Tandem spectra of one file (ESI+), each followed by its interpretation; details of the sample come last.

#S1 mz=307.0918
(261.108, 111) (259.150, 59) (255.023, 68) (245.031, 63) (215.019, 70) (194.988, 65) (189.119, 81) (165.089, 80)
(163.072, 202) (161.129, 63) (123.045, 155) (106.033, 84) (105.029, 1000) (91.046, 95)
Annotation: Tentative composition C17H16NaO4+. This scan alone may not settle the call. Much of the strong signal is not assigned to this ion. It comes off at 6.8 min.

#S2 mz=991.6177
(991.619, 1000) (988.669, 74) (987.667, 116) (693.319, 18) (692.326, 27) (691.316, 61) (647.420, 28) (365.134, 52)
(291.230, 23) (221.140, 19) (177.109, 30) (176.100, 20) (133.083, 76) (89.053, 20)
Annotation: Tentative composition C49H92NaO18+. This ion alone may not settle the call. It comes off at 7.1 min.

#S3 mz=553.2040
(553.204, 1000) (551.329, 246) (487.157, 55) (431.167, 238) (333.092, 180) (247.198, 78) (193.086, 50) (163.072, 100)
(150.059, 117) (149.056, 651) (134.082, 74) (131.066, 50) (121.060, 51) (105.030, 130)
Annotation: Tentative composition C28H34NaO10+. This scan alone may not settle the call. It comes off at 7.1 min.

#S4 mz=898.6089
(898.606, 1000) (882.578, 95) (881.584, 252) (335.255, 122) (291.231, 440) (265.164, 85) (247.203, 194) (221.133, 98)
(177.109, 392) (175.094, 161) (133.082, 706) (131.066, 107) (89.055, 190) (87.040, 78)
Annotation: Tentative composition C45H88NO16+. This scan alone may not settle the call. It comes off at 7.1 min.

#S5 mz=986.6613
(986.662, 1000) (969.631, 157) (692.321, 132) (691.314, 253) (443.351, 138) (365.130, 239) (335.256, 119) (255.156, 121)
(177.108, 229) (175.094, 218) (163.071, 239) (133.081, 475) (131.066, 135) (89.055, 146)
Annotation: Tentative composition C49H96NO18+. This scan alone may not settle the call. It comes off at 7.1 min.

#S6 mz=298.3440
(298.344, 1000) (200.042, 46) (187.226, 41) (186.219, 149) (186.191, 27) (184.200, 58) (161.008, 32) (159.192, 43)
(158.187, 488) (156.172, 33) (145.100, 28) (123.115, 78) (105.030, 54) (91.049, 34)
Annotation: The ion is C20H44N+. This scan alone may not settle the call. It comes off at 7.1 min.

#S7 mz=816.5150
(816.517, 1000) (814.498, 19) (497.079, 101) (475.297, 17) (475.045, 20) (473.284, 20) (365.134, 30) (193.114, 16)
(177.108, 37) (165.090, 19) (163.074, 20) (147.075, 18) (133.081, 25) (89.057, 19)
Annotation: Tentative composition C46H75NO9P+. This scan alone may not settle the call. It comes off at 7.2 min.

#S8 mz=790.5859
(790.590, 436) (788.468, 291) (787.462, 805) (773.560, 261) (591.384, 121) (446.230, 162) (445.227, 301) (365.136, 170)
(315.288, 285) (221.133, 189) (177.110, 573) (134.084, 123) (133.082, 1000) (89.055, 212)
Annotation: Tentative composition C39H84NO14+. This scan alone may not settle the call. Much of the strong signal is not assigned to this ion. It comes off at 7.2 min.

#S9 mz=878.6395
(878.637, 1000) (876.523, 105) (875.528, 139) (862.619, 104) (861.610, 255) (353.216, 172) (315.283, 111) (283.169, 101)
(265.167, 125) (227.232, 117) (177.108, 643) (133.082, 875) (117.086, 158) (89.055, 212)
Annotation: Tentative composition C43H92NO16+. Much of the strong signal is not assigned to this ion. It comes off at 7.2 min.

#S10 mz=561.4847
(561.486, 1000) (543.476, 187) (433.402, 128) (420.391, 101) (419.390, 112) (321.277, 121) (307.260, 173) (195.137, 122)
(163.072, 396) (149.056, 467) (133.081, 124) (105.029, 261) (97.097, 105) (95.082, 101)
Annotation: Tentative composition C36H65O4+. This scan alone may not settle the call. It comes off at 7.2 min.

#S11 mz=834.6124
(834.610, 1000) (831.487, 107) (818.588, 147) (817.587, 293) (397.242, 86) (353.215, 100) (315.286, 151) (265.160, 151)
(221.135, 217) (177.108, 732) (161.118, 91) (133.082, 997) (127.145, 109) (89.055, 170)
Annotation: Tentative composition C41H88NO15+. This scan alone may not settle the call. Much of the strong signal is not assigned to this ion. It comes off at 7.2 min.

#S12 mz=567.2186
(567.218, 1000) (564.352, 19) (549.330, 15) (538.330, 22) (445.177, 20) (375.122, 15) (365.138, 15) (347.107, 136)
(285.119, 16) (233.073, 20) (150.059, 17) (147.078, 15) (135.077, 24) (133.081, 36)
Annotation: Tentative composition C29H36NaO10+. (p = 0.87). It comes off at 7.2 min.
Structure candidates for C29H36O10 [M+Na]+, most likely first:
10-Deacetylbaccatin III, CC(=O)OC12COC1CC(O)C1(C)C(=O)C(O)C3=C(C)C(O)CC(O)(C(OC(=O)c4ccccc4)C21)C3(C)C (34%)
not listed (66%)
Fragment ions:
567.218 = precursor
365.138 = C22H21O5+
347.107 = C16H20NaO7+
285.119 = C10H21O9+
147.078 = C8H12NaO+
135.077 = C7H12NaO+

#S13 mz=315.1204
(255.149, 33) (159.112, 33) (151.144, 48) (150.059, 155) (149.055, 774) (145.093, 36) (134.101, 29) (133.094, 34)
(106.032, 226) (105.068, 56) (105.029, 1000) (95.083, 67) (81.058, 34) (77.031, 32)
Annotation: The ion is C18H19O5+. This scan alone may not settle the call. Much of the strong signal is not assigned to this ion. It comes off at 7.3 min.

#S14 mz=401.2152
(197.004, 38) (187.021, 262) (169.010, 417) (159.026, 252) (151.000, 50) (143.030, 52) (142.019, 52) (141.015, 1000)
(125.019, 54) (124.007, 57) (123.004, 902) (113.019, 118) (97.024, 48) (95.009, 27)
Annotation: Likely formula C20H32O8 ([M+H]+, ion C20H33O8+). Much of the strong signal is not assigned to this ion. It comes off at 7.3 min.

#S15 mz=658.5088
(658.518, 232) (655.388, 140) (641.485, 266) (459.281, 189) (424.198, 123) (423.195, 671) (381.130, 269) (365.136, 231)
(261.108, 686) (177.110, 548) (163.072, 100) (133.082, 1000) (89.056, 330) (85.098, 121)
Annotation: The ion is C33H72NO11+. This scan alone may not settle the call. Much of the strong signal is not assigned to this ion. It comes off at 7.3 min.

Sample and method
Species: Homo sapiens
Mass spectrometer: maXis
Study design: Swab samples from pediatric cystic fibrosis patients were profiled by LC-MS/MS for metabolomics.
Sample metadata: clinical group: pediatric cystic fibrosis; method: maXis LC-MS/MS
Study: Pediatric CF samples
Accession: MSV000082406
